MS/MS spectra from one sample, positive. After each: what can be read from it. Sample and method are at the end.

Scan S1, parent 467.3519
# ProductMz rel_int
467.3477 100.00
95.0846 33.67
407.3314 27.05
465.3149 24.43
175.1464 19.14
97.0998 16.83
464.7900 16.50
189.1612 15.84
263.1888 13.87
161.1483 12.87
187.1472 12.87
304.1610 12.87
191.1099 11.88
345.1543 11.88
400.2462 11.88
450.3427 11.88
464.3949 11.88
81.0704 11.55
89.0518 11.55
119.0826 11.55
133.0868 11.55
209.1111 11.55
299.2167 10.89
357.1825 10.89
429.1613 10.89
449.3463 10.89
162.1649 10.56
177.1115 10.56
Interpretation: Ion formula probably C31H47O3+. tR 7.7 min.

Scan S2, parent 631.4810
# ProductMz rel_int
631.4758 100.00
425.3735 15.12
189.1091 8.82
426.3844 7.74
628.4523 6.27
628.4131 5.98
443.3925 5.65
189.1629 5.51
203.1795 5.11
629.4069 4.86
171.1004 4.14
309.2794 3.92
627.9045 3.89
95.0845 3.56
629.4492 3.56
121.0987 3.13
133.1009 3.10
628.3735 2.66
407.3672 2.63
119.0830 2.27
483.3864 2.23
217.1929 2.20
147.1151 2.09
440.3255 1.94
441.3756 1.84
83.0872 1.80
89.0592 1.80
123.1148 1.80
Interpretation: By mass alone: 133.1009 C10H13+, 95.0845 C7H11+, 89.0592 C4H9O2+. No formula scored well. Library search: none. tR 7.7 min.

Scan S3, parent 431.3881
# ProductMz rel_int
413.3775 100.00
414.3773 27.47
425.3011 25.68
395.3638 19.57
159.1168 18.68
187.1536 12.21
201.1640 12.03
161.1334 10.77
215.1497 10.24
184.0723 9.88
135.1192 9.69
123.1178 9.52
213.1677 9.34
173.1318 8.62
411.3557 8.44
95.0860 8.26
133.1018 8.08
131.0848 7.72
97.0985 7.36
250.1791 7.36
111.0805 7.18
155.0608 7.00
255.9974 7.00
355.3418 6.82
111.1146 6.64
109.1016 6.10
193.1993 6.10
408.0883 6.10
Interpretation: The ion is C29H51O2+. tR 7.8 min.

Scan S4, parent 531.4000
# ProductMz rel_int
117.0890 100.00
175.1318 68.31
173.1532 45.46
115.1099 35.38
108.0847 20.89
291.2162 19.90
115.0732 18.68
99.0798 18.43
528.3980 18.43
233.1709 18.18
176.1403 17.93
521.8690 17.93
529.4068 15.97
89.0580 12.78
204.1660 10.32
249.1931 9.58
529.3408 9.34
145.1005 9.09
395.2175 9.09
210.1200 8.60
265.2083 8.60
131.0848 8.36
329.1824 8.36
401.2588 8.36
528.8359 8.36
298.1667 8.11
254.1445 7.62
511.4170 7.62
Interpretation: By mass alone: 173.1532 C10H21O2+, 145.1005 C11H13+, 131.0848 C10H11+, 99.0798 C6H11O+. No formula scored well. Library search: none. tR 8.1 min.

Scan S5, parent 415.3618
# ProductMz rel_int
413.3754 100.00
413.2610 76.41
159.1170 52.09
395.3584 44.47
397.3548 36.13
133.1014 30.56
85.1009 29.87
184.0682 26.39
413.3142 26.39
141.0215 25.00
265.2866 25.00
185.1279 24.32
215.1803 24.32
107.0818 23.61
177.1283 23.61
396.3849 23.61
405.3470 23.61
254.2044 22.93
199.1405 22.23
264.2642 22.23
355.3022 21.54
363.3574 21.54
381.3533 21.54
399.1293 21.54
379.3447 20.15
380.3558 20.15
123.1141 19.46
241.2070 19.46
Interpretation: By mass alone: 85.1009 C6H13+. No formula scored well. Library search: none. tR 8.2 min.

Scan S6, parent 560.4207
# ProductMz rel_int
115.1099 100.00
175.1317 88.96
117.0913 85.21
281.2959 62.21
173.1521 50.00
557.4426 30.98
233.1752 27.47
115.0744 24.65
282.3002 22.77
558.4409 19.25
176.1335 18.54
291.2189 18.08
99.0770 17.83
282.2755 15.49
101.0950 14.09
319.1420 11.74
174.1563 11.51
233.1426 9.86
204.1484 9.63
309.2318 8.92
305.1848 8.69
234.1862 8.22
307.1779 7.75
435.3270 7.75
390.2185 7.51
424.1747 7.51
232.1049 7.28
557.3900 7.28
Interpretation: No formula scored well. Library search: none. tR 8.3 min.

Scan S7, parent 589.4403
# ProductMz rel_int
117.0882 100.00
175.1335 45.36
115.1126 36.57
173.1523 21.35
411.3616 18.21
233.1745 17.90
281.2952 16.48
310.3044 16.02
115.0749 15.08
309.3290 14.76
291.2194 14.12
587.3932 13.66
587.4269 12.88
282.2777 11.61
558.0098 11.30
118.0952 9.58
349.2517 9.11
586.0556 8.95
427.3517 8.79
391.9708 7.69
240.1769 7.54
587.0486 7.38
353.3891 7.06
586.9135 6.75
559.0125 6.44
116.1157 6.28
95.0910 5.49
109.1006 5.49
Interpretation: By mass alone: 115.0749 C6H11O2+, 109.1006 C8H13+. No formula scored well. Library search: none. tR 8.5 min.

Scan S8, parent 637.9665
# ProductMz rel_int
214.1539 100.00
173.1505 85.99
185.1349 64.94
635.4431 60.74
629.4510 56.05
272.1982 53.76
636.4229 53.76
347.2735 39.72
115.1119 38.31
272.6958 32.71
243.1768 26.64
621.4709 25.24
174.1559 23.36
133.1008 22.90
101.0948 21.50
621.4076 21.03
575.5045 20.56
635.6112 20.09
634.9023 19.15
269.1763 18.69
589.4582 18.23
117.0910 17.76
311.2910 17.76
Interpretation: By mass alone: 133.1008 C10H13+, 117.0910 C6H13O2+. No formula scored well. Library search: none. tR 8.6 min.

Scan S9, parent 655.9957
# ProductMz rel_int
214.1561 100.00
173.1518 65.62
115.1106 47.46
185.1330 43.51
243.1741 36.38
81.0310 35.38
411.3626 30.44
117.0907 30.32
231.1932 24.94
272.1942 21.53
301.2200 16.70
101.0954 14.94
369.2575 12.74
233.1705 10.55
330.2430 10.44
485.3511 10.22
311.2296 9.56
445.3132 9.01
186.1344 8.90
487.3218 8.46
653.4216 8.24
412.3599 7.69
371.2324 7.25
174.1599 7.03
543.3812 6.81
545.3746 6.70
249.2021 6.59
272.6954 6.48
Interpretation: By mass alone: 174.1599 C8H20N3O+, 117.0907 C6H13O2+, 101.0954 C6H13O+. No formula scored well. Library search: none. tR 8.8 min.

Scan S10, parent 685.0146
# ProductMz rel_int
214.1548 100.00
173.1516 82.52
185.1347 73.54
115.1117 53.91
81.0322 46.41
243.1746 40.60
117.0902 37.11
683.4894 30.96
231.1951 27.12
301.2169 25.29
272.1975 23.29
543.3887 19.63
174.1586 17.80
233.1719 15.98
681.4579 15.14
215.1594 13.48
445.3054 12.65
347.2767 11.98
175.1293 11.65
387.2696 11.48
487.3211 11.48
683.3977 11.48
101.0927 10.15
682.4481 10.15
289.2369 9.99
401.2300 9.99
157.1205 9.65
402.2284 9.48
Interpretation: By mass alone: 174.1586 C8H20N3O+, 117.0902 C6H13O2+, 115.1117 C7H15O+. No formula scored well. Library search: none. tR 9.0 min.

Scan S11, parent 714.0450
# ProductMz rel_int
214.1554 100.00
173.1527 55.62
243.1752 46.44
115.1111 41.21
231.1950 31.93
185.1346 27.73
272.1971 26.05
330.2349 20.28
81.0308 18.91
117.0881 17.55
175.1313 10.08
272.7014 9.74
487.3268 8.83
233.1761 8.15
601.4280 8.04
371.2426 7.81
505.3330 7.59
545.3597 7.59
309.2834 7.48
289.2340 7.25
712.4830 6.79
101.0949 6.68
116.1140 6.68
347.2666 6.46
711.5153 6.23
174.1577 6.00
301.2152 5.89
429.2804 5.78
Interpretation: By mass alone: 173.1527 C10H21O2+, 115.1111 C7H15O+. No formula scored well. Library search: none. tR 9.1 min.

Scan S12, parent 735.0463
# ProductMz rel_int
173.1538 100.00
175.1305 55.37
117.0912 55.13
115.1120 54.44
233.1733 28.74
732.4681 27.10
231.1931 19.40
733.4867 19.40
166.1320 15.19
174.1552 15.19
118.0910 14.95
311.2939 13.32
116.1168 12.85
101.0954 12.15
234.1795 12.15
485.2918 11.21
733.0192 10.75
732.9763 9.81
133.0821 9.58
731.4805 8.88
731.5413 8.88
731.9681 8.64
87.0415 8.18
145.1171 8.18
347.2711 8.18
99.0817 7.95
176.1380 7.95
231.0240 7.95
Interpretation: By mass alone: 101.0954 C6H13O+. No formula scored well. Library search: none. tR 9.3 min.

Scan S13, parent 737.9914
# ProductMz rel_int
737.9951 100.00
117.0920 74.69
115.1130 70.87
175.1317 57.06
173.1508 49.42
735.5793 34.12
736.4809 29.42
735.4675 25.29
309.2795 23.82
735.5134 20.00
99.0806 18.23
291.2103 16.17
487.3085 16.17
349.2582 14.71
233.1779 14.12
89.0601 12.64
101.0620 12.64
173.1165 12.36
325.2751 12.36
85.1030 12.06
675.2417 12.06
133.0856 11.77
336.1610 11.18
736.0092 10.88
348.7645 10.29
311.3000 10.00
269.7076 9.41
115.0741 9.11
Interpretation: By mass alone: 173.1165 C9H17O3+, 133.0856 C6H13O3+, 99.0806 C6H11O+. No formula scored well. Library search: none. tR 9.3 min.

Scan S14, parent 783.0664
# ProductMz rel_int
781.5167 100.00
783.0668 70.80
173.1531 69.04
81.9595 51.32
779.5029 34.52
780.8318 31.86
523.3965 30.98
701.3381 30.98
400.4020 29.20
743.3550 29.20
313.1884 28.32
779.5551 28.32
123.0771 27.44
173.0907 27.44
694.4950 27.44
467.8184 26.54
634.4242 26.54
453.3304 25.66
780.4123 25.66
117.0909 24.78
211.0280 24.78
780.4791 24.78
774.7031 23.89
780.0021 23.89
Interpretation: By mass alone: 173.1531 C10H21O2+, 173.0907 C7H13N2O3+, 117.0909 C6H13O2+. No formula scored well. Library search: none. tR 9.4 min.

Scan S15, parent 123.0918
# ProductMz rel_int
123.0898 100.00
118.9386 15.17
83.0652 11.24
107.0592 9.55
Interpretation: Ion formula probably C7H11N2+. tR 10.2 min.

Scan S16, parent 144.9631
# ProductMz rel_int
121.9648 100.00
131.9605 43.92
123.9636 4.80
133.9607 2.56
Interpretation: Likely inorganic or metal-containing ion. tR 10.4 min.

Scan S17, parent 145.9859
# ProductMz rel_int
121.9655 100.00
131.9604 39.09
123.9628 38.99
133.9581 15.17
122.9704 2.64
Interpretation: Ion formula probably C5H2N2NaS+. The selected precursor is its M+1 isotope peak. tR 10.4 min.
